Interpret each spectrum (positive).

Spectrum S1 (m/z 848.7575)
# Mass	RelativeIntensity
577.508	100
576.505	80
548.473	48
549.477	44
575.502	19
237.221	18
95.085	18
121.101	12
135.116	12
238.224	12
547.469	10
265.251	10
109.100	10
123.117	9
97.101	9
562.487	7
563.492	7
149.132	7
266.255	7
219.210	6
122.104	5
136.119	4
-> Ion formula probably C53H100NO6+. What was isolated is the M+2 isotope of that ion. RT = 27.3 min

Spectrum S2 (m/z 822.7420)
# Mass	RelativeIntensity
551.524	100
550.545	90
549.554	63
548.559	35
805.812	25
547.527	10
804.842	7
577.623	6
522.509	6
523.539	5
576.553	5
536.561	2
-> Ion formula C51H98NO6+; adduct and structure open. What was isolated is the M+2 isotope of that ion. RT = 27.4 min

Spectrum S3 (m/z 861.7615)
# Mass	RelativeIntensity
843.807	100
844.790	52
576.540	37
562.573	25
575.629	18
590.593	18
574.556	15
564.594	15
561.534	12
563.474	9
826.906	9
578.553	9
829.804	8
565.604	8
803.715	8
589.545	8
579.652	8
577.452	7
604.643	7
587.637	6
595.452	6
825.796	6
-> Ion formula probably C53H101N2O6+. This ion alone may not settle the call. RT = 27.4 min

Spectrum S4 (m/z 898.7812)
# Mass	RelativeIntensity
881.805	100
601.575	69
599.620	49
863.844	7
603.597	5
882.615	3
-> Ion formula probably C57H104NO6+. A better scan would help confirm this. RT = 27.5 min

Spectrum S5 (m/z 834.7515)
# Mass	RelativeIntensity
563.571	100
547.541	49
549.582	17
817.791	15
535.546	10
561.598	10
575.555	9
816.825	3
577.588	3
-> Ion formula probably C52H100NO6+. A better scan would help confirm this. RT = 27.5 min

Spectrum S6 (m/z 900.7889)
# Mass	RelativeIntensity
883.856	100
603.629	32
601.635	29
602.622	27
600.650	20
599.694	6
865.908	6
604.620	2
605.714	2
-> Ion formula C57H104NO6+; adduct and structure open. What was isolated is the M+2 isotope of that ion. RT = 27.5 min

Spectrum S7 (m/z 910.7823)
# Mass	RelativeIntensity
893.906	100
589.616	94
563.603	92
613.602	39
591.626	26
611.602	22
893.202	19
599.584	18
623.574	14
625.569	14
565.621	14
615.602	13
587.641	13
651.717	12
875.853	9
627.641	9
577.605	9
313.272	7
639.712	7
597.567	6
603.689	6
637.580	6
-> Ion formula probably C58H104NO6+. RT = 27.6 min

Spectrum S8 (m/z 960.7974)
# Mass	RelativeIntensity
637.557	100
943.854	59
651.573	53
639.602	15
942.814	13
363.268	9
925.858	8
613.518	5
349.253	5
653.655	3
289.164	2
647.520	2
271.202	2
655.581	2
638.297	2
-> Ion formula probably C62H106NO6+. Likely class: Glycerolipids. RT = 27.7 min.
Fragment ions: m/z 651.573 C47H73N+• | m/z 637.557 C46H71N+• | m/z 613.518 C40H69O4+ | m/z 363.268 C26H35O+

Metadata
Source given for the study: soil microbial community
Mass spectrometer: LTQ Orbitrap Velos Pro
Study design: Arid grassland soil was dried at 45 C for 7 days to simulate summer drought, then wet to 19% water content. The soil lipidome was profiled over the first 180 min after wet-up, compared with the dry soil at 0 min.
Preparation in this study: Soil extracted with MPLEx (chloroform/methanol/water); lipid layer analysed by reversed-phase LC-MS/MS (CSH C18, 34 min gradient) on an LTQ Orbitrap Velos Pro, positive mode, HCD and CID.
Sample metadata: material: arid grassland soil; time: 20 min after wet-up; treatment: rewetting with water to 19% gravimetric water; method: LC-MS/MS positive mode, reversed-phase lipidomics
Project: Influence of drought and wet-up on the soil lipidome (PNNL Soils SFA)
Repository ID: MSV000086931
